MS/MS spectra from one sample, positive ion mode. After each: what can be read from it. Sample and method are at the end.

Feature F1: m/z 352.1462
74.0065:27 79.0548:5 86.0972:7[C5H12N+] 91.0551:8 93.0708:5 120.0125:100 120.0823:4 121.1025:5 131.0869:7 136.0770:17 140.0177:6 149.0971:7 193.0992:5 243.1089:4 252.1068:11 270.1178:6 274.0936:11 280.1516:4[C16H20F2NO+ (loss of CN2O2)] 291.1358:4 298.1144:11[C17H14F2N3+ (loss of 3 H2O)] 334.1342:18[C17H18F2N3O2+ (loss of H2O)] 352.1459:19[C17H20F2N3O3+ precursor]
What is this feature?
Tentative composition C17H20F2N3O3+. Eluted at 3.8 min.

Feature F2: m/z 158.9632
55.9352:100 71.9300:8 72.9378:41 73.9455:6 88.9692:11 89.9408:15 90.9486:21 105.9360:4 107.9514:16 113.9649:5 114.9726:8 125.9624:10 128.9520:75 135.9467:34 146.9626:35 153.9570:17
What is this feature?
Likely inorganic or metal-containing ion. Eluted at 3.8 min.

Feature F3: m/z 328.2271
70.0659:27[C4H8N+] 72.0815:69[C4H10N+] 86.0972:58[C5H12N+] 99.0450:7[C5H7O2+] 116.0718:100[C5H10NO2+] 185.1670:32[C10H21N2O+] 195.1036:6 213.1611:24[C11H21N2O2+] 229.1550:5[C11H21N2O3+ (loss of C5H9NO)]
Identity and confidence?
Tentative composition C16H30N3O4+. This scan alone may not settle the call. Eluted at 3.7 min.
Structure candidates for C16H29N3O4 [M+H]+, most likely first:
- Ile-Val-Pro, CCC(C)C(N)C(=O)NC(C(=O)N1CCCC1C(=O)O)C(C)C (0.05)
- Val-Ile-Pro, CCC(C)C(NC(=O)C(N)C(C)C)C(=O)N1CCCC1C(=O)O (0.04)
- Leu-Val-Pro, CC(C)CC(N)C(=O)NC(C(=O)N1CCCC1C(=O)O)C(C)C (0.03)
- not listed (0.88)

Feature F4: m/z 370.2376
83.0611:10[C4H7N2+] 93.0454:6[C5H5N2+] 95.0614:10[C5H7N2+] 110.0724:100[C5H8N3+] 112.0878:5[C5H10N3+] 156.0785:14 324.2298:13[C17H30N3O3+ (loss of CH2O2)] 370.2364:87[C18H32N3O5+ precursor]
Best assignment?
Tentative composition C18H32N3O5+. This scan alone may not settle the call. Eluted at 3.9 min.

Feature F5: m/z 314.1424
86.0972:6[C5H12N+] 184.1140:6[C13H14N+] 212.1093:10[C14H14NO+] 268.0991:100[C16H14NO3+ (loss of C2H6O)] 286.1097:12[C16H16NO4+ (loss of C2H4)]
What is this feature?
[M+H]+ of C18H19NO4; a weak lead is Coumarin 314, CCOC(=O)c1cc2cc3c4c(c2oc1=O)CCCN4CCC3 or something close to it. This scan alone may not settle the call. Eluted at 3.7 min.
Structure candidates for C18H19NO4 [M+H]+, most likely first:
- Coumarin 314, CCOC(=O)c1cc2cc3c4c(c2oc1=O)CCCN4CCC3 (0.48)
- not listed (0.52)

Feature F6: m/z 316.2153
62.0607:6[C2H8NO+] 81.0707:13[C6H9+] 84.0814:8[C5H10N+] 86.0972:4[C5H12N+] 102.0923:100[C5H12NO+] 115.0401:6[C5H7O3+] 123.1180:17[C9H15+] 128.1081:4[C7H14NO+] 156.0132:5 316.2144:49[C16H30NO5+ precursor]
Best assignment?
Tentative composition C16H30NO5+. This scan alone may not settle the call. Eluted at 3.7 min.

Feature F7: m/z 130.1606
57.0706:7[C4H9+ (loss of C4H11N)] 71.9300:3 72.9380:2 74.0243:13 74.0971:10[C4H12N+ (loss of C4H8)] 77.9995:2 84.0452:4 84.0815:6 87.0048:12 88.1129:40[C5H14N+ (loss of C3H6)] 89.9408:6 107.9516:3 113.9650:2 125.9621:3 130.1603:100[C8H20N+ precursor]
Identity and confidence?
Tentative composition C8H20N+. This scan alone may not settle the call. Eluted at 3.8 min.

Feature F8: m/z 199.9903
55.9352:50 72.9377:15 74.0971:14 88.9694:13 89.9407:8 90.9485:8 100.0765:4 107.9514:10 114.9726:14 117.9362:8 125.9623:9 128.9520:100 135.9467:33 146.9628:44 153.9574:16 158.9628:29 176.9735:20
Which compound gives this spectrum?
Likely inorganic or metal-containing ion. Eluted at 3.7 min.

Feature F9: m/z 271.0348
52.0549:4 65.0393:10[C5H5+] 92.0504:63[C6H6N+] 108.0453:51[C6H6NO+] 116.0289:7 156.0128:100 157.8821:5 157.8949:6 197.9012:5 253.1951:5 269.2125:5 271.0335:22[C9H11N4O2S2+ precursor]
Annotation?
Tentatively sulfamethizole, Cc1nnc(NS(=O)(=O)c2ccc(N)cc2)s1 (C9H10N4O2S2, [M+H]+). Eluted at 3.7 min.
Structure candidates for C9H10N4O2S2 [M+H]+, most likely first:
- sulfamethizole, Cc1nnc(NS(=O)(=O)c2ccc(N)cc2)s1 (0.69)
- not listed (0.31)

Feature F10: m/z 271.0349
65.0393:7[C5H5+] 92.0504:50[C6H6N+] 95.0866:4[C7H11+] 108.0454:63[C6H6NO+] 110.0612:7[C6H8NO+] 116.0291:7 156.0129:100 271.0345:19[C9H11N4O2S2+ precursor]
What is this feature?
Tentatively sulfamethizole, Cc1nnc(NS(=O)(=O)c2ccc(N)cc2)s1 (C9H10N4O2S2, [M+H]+). Eluted at 3.9 min.
Structure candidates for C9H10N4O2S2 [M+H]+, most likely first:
- sulfamethizole, Cc1nnc(NS(=O)(=O)c2ccc(N)cc2)s1 (0.70)
- not listed (0.30)

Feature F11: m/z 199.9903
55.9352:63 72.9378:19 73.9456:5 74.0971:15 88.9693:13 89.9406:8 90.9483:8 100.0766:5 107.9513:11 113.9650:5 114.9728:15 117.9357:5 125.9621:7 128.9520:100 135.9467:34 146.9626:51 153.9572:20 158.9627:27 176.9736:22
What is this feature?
Likely inorganic or metal-containing ion. Eluted at 3.8 min.

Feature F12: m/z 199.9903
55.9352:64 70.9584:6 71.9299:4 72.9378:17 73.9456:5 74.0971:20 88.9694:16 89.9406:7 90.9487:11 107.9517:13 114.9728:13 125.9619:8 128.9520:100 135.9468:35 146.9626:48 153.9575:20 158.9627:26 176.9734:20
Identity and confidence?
Likely inorganic or metal-containing ion. Eluted at 3.8 min.

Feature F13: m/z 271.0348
65.0394:7[C5H5+] 92.0503:49[C6H6N+] 108.0455:73[C6H6NO+] 110.0613:8[C6H8NO+] 116.0286:6[C3H6N3S+] 156.0129:100 173.8358:5 235.1355:4 253.1974:9 271.0342:24[C9H11N4O2S2+ precursor]
What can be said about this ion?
Tentatively sulfamethizole, Cc1nnc(NS(=O)(=O)c2ccc(N)cc2)s1 (C9H10N4O2S2, [M+H]+). Eluted at 3.8 min.
Structure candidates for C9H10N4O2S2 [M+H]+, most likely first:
- sulfamethizole, Cc1nnc(NS(=O)(=O)c2ccc(N)cc2)s1 (0.70)
- not listed (0.30)

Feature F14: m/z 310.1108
182.0618:10 210.0571:21 210.0930:13 238.0883:46 282.0784:24[C13H16NO4S+ (loss of C2H4)] 310.1100:100[C15H20NO4S+ precursor]
Annotation?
Tentative composition C15H20NO4S+. Eluted at 3.8 min.

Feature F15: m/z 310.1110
182.0616:11 210.0571:24 210.0928:15 238.0883:58 282.0787:31[C13H16NO4S+ (loss of C2H4)] 310.1101:100[C15H20NO4S+ precursor]
Which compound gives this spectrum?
Tentative composition C15H20NO4S+. Eluted at 3.7 min.

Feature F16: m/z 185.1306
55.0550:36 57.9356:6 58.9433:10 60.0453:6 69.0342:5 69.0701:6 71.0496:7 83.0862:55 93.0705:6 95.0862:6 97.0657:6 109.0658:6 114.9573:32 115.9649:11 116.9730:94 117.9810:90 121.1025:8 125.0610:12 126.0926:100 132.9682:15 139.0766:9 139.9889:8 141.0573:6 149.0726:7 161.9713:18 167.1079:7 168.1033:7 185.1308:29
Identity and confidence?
Tentative composition C9H17N2O2+. This scan alone may not settle the call. Much of the strong signal is not assigned to this ion. Eluted at 3.8 min.

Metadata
Organism or sample type: Mus musculus
Mass spectrometer: Q Exactive
Title: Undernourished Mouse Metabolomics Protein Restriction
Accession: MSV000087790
